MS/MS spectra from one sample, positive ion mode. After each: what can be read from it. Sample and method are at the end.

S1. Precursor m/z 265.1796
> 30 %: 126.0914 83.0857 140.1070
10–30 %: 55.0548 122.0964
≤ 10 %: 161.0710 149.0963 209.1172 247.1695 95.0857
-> Ion formula probably C16H25O3+. Some main peaks are unassigned, so the spectrum may be mixed. Observed at 4.0 min.

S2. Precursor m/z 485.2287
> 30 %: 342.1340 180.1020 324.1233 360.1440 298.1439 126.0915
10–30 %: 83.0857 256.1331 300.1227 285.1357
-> Ion formula probably C26H33N2O7+. Another ion of the same compound would help confirm this. Confidence 0.78. Observed at 3.9 min.
Fragment ions: 83.0857 C6H11+; 126.0915 C7H12NO+; 180.1020 C10H14NO2+; 256.1331 C16H18NO2+; 285.1357 C17H19NO3+•; 298.1439 C18H20NO3+; 300.1227 C17H18NO4+; 324.1233 C19H18NO4+; 342.1340 C19H20NO5+; 360.1440 C19H22NO6+

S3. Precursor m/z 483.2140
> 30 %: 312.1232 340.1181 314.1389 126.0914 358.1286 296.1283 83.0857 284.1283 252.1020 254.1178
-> Ion formula probably C26H31N2O7+. Confidence 0.53. Observed at 3.9 min.
Fragment ions: 83.0857 C6H11+; 126.0914 C7H12NO+; 252.1020 C16H14NO2+; 254.1178 C16H16NO2+; 284.1283 C17H18NO3+; 296.1283 C18H18NO3+; 312.1232 C18H18NO4+; 314.1389 C18H20NO4+; 340.1181 C19H18NO5+; 358.1286 C19H20NO6+

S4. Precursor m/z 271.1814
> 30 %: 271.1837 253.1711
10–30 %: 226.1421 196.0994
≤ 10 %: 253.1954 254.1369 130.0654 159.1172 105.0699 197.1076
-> Neutral losses: H2O to 253.1711. Small ions: 159.1172 C12H15+, 130.0654 C9H8N+, 105.0699 C8H9+. No formula scored well. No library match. Observed at 4.1 min.

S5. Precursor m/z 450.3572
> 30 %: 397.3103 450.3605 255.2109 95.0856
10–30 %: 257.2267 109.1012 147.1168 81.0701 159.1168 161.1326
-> Ion formula probably C27H48NO4+. Class: Steroids and steroid derivatives. Confidence 0.88. Observed at 3.9 min.
Fragment ions: 81.0701 C6H9+; 95.0856 C7H11+; 109.1012 C8H13+; 147.1168 C11H15+; 159.1168 C12H15+; 161.1326 C12H17+; 257.2267 C19H29+; 397.3103 C27H41O2+ (loss of 2 H2O + NH3); 450.3605 C27H48NO4+ precursor

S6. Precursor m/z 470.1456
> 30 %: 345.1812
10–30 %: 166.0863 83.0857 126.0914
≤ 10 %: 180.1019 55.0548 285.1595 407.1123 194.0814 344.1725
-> Small ions: 166.0863 C9H12NO2+, 126.0914 C7H12NO+, 83.0857 C6H11+, 55.0548 C4H7+. No formula scored well. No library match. Observed at 3.7 min.

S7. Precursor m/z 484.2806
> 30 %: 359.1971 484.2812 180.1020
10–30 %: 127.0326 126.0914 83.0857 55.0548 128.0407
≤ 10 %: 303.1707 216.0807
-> Small ions: 126.0914 C7H12NO+, 83.0857 C6H11+. No formula scored well. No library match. Observed at 3.8 min.

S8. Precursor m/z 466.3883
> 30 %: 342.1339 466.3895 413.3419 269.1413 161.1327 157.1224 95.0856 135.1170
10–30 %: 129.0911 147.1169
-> Ion formula C28H52NO4+; adduct and structure open. Class: Steroids and steroid derivatives. Confidence 0.94. Observed at 4.1 min.
Fragment ions: 95.0856 C7H11+; 129.0911 C7H13O2+; 135.1170 C10H15+; 147.1169 C11H15+; 157.1224 C9H17O2+; 161.1327 C12H17+; 413.3419 C28H45O2+ (loss of 2 H2O + NH3); 466.3895 C28H52NO4+ precursor

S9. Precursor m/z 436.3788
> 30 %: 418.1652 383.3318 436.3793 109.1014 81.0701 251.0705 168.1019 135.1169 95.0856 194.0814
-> Ion formula C27H50NO3+; adduct and structure open. Class: Steroids and steroid derivatives. Confidence 1.00. Observed at 4.2 min.
Fragment ions: 81.0701 C6H9+; 95.0856 C7H11+; 109.1014 C8H13+; 135.1169 C10H15+; 168.1019 C9H14NO2+; 383.3318 C27H43O+ (loss of 2 H2O + NH3); 436.3793 C27H50NO3+ precursor

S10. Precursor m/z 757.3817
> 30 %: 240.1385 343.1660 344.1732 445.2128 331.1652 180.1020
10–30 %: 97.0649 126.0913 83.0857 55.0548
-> Ion formula probably C42H53N4O9+. Confidence 0.53. Observed at 4.1 min.
Fragment ions: 55.0548 C4H7+; 83.0857 C6H11+; 97.0649 C6H9O+; 126.0913 C7H12NO+; 180.1020 C10H14NO2+; 240.1385 C16H18NO+; 331.1652 C18H23N2O4+; 343.1660 C19H23N2O4+; 344.1732 C19H24N2O4+•; 445.2128 C27H29N2O4+

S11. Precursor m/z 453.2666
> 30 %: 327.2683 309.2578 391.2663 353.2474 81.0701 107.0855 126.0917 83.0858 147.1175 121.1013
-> Small ions: 126.0917 C7H12NO+, 107.0855 C8H11+, 83.0858 C6H11+, 81.0701 C6H9+. No formula scored well. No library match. Observed at 4.2 min.

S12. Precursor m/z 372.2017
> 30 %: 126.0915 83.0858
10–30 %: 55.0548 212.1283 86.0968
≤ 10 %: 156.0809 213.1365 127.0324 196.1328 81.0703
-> Tentative formulas, best first: C18H30NO7+ (score 0.78, explains 72%). Under C18H30NO7+: assigned ions: 212.1283 C11H18NO3+, 196.1328 C11H18NO2+, 156.0809 C11H10N+, 83.0858 C6H11+, 81.0703 C6H9+, 55.0548 C4H7+. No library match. Observed at 3.8 min.

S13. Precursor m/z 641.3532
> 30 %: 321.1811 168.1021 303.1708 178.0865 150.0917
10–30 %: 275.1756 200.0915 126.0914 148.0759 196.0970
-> The ion at 321.1811 would be the monomer if this is a proton-bound dimer. Small ions: 168.1021 C9H14NO2+, 150.0917 C9H12NO+, 126.0914 C7H12NO+. No formula scored well. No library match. Observed at 3.7 min.

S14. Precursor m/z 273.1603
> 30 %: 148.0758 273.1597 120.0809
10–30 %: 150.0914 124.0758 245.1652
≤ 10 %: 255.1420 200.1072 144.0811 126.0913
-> Ion formula probably C16H21N2O2+. Another ion of the same compound would help confirm this. Confidence 0.73. Observed at 4.0 min.
Fragment ions: 120.0809 C8H10N+; 124.0758 C7H10NO+; 148.0758 C9H10NO+; 150.0914 C9H12NO+; 200.1072 C13H14NO+ (loss of C3H7NO); 245.1652 C15H21N2O+ (loss of CO); 273.1597 C16H21N2O2+ precursor

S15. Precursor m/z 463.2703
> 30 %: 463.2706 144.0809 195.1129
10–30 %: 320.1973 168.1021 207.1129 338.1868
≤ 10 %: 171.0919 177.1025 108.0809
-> Tentative formulas, best first: C27H35N4O3+ (score 0.61, explains 90%). If right, neutral C27H34N4O3, [M+H]+. Under C27H35N4O3+: fragment formulas: 338.1868 C20H24N3O2+, 320.1973 C17H26N3O3+, 207.1129 C11H15N2O2+, 195.1129 C10H15N2O2+, 177.1025 C10H13N2O+, 171.0919 C11H11N2+, 168.1021 C9H14NO2+, 144.0809 C10H10N+, 108.0809 C7H10N+. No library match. Observed at 3.9 min.

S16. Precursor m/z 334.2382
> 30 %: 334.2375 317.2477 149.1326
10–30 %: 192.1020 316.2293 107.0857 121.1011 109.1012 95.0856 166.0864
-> Likely formula C20H31NO3 ([M+H]+, ion C20H32NO3+). Confidence 0.70. Observed at 4.0 min.
Fragment ions: 95.0856 C7H11+; 107.0857 C8H11+; 109.1012 C8H13+; 149.1326 C11H17+; 166.0864 C9H12NO2+; 192.1020 C11H14NO2+; 334.2375 C20H32NO3+ precursor
Ranked candidates for C20H31NO3 [M+H]+: CC12CCC3C(CCC4C(C)(C(=O)O)CCCC34C)(CC1=NO)C2 5%; CC12CCC3C(CCC4C(C)(C(=O)O)CCCC34C)(CC(=O)N1)C2 4%; CC1CC2NC(=O)CCC2(C)C2CCC3(C)C(C(=O)O)CCC3C12 3%; not listed 88%

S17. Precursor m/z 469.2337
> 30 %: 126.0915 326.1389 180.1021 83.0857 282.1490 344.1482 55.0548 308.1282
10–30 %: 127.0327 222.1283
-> Ion formula probably C26H33N2O6+. Confidence 0.70. Observed at 4.2 min.
Fragment ions: 55.0548 C4H7+; 83.0857 C6H11+; 126.0915 C7H12NO+; 180.1021 C10H14NO2+; 222.1283 C16H16N+; 282.1490 C18H20NO2+; 308.1282 C19H18NO3+; 326.1389 C19H20NO4+

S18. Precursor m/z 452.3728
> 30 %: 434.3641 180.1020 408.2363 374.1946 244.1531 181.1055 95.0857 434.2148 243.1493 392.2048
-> Ion formula probably C27H50NO4+. Observed at 4.3 min.

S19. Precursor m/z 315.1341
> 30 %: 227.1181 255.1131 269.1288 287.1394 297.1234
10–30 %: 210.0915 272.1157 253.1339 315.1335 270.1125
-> Likely formula C17H18N2O4 ([M+H]+, ion C17H19N2O4+). A better scan would help confirm this. Confidence 0.89. Observed at 4.2 min.
Fragment ions: 210.0915 C14H12NO+; 227.1181 C14H15N2O+ (loss of C3H4O3); 253.1339 C16H17N2O+ (loss of CH2O3); 255.1131 C15H15N2O2+ (loss of C2H4O2); 269.1288 C16H17N2O2+ (loss of CH2O2); 270.1125 C16H16NO3+ (loss of CH3NO); 272.1157 C15H16N2O3+•; 287.1394 C16H19N2O3+ (loss of CO); 297.1234 C17H17N2O3+ (loss of H2O); 315.1335 C17H19N2O4+ precursor
Ranked candidates for C17H18N2O4 [M+H]+: C=CC1=C(C)C(=O)NC1=Cc1[nH]c(C=O)c(CCC(=O)O)c1C 16%; C=CC1=C(C)C(=Cc2[nH]c(C=O)c(CCC(=O)O)c2C)NC1=O 8%; not listed 76%

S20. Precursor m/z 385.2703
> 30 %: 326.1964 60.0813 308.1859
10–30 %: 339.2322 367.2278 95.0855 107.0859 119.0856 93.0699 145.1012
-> Neutral losses: C3H9N to 326.1964. Small ions: 145.1012 C11H13+, 119.0856 C9H11+, 107.0859 C8H11+, 95.0855 C7H11+, 93.0699 C7H9+, 60.0813 C3H10N+. Tentative formulas, best first: C20H37N2O5+ (score 0.20, explains 73%). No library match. Observed at 3.9 min.

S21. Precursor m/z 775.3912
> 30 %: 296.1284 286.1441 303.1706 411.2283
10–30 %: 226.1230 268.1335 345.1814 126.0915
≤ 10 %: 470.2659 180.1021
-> Small ions: 126.0915 C7H12NO+. No formula scored well. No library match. Observed at 4.3 min.

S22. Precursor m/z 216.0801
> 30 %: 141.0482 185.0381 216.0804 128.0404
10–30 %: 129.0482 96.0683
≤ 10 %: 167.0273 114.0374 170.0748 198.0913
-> Tentatively Ovothiol B, CNC(Cc1c(S)ncn1C)C(=O)O (C8H13N3O2S, [M+H]+). Class: Carboxylic acids and derivatives. Confidence 0.56. Observed at 4.1 min.
Fragment ions: 114.0374 C5H8NS+; 129.0482 C5H9N2S+ (loss of C3H5NO2); 141.0482 C6H9N2S+ (loss of C2H5NO2); 167.0273 C7H7N2OS+ (loss of CH7NO); 170.0748 C7H12N3S+ (loss of CH2O2); 185.0381 C7H9N2O2S+ (loss of CH5N); 216.0804 C8H14N3O2S+ precursor
Ranked candidates for C8H13N3O2S [M+H]+: Ovothiol B, CNC(Cc1c(S)ncn1C)C(=O)O 56%; not listed 44%

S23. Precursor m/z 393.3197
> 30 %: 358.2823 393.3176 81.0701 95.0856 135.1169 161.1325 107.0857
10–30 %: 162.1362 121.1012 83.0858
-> Ion formula probably C24H42NO3+. The selected precursor is its M+1 isotope peak. Confidence 0.81. Observed at 4.0 min.

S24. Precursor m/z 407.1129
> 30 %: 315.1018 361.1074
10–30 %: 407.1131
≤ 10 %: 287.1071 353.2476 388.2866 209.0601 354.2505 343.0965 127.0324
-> Ion formula probably C23H19O7+. Confidence 0.73. Observed at 3.7 min.
Fragment ions: 287.1071 C20H15O2+; 315.1018 C21H15O3+ (loss of C2H4O4); 361.1074 C22H17O5+ (loss of CH2O2); 407.1131 C23H19O7+ precursor

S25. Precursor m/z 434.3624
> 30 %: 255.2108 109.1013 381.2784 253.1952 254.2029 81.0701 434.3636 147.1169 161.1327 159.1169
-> Ion formula probably C27H48NO3+. A better scan would help confirm this. Confidence 0.82. Observed at 4.0 min.
Fragment ions: 81.0701 C6H9+; 109.1013 C8H13+; 147.1169 C11H15+; 159.1169 C12H15+; 161.1327 C12H17+; 434.3636 C27H48NO3+ precursor

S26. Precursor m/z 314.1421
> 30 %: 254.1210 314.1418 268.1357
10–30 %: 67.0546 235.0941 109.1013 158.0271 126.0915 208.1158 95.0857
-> Likely formula C15H23NO4S ([M+H]+, ion C15H24NO4S+). Confidence 0.85. Observed at 4.0 min.
Fragment ions: 67.0546 C5H7+; 95.0857 C7H11+; 109.1013 C8H13+; 126.0915 C7H12NO+; 158.0271 C6H8NO2S+; 208.1158 C12H18NS+; 254.1210 C13H20NO2S+ (loss of C2H4O2); 268.1357 C14H22NO2S+ (loss of CH2O2); 314.1418 C15H24NO4S+ precursor

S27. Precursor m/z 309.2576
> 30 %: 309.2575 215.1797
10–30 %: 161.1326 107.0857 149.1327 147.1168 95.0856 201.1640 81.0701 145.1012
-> Ion formula probably C23H33+. Confidence 0.78. Observed at 3.9 min.
Fragment ions: 81.0701 C6H9+; 95.0856 C7H11+; 107.0857 C8H11+; 145.1012 C11H13+; 147.1168 C11H15+; 149.1327 C11H17+; 161.1326 C12H17+; 201.1640 C15H21+; 215.1797 C16H23+ (loss of C7H10); 309.2575 C23H33+ precursor

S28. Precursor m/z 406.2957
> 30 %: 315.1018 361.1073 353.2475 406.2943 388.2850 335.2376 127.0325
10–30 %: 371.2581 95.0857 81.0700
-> Ion formula C24H40NO4+; adduct and structure open. Class: Steroids and steroid derivatives. Confidence 0.96. Observed at 3.7 min.
Fragment ions: 81.0700 C6H9+; 95.0857 C7H11+; 335.2376 C24H31O+ (loss of H9NO3); 353.2475 C24H33O2+ (loss of 2 H2O + NH3); 371.2581 C24H35O3+ (loss of H2O + NH3); 388.2850 C24H38NO3+ (loss of H2O); 406.2943 C24H40NO4+ precursor
Ranked candidates for C24H36O4 [M+NH4]+: CC1CCC2(C)C(CCC3C2CC(O)C2(C)C(C4=CC(=O)OC4)CCC32O)C1 14%; 3,12-Diketocholanic acid, CC(CCC(=O)O)C1CCC2C3CCC4CC(=O)CCC4(C)C3CC(=O)C12C 5%; CC1(O)CCC2(C)C(CCC3C2CCC2(C)C(C4=CC(=O)OC4)CCC32O)C1 4%; not listed 77%

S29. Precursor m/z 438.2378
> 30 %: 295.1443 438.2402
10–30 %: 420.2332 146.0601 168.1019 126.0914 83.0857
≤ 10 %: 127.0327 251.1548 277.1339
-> Ion formula probably C25H32N3O4+. Confidence 0.76. Observed at 3.7 min.
Fragment ions: 83.0857 C6H11+; 126.0914 C7H12NO+; 146.0601 C9H8NO+; 168.1019 C9H14NO2+; 251.1548 C17H19N2+; 277.1339 C18H17N2O+; 295.1443 C18H19N2O2+; 438.2402 C25H32N3O4+ precursor

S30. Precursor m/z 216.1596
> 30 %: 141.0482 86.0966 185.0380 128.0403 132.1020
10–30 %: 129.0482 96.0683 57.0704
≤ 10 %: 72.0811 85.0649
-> Ion formula C11H22NO3+; adduct and structure open. A better scan would help confirm this. Some main peaks are unassigned, so the spectrum may be mixed. Observed at 3.9 min.

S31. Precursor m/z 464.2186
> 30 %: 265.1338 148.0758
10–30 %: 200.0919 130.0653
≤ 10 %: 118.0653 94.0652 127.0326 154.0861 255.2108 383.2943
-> Tentative formulas, best first: C26H30N3O5+ (score 0.59, explains 89%). If right, neutral C26H29N3O5, [M+H]+. Under C26H30N3O5+: main product ions: 265.1338 C17H17N2O+, 200.0919 C9H14NO4+, 154.0861 C8H12NO2+, 148.0758 C9H10NO+, 130.0653 C9H8N+, 118.0653 C8H8N+, 94.0652 C6H8N+. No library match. Observed at 3.8 min.

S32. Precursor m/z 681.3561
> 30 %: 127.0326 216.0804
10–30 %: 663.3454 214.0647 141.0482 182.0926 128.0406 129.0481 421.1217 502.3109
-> Neutral losses: H2O to 663.3454. No formula scored well. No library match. Observed at 4.0 min.

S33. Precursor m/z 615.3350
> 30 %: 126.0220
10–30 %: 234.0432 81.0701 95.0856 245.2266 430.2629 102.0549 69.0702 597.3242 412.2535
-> Neutral losses: H2O to 597.3242. Small ions: 102.0549 C4H8NO2+, 95.0856 C7H11+, 81.0701 C6H9+, 69.0702 C5H9+. No formula scored well. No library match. Observed at 3.9 min.

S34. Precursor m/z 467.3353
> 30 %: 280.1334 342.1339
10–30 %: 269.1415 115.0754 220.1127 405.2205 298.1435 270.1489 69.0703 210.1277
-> Small ions: 115.0754 C6H11O2+, 69.0703 C5H9+. No formula scored well. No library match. Observed at 3.9 min.

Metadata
Source given for the study: environmental samples
Instrument: Q Exactive
Preparation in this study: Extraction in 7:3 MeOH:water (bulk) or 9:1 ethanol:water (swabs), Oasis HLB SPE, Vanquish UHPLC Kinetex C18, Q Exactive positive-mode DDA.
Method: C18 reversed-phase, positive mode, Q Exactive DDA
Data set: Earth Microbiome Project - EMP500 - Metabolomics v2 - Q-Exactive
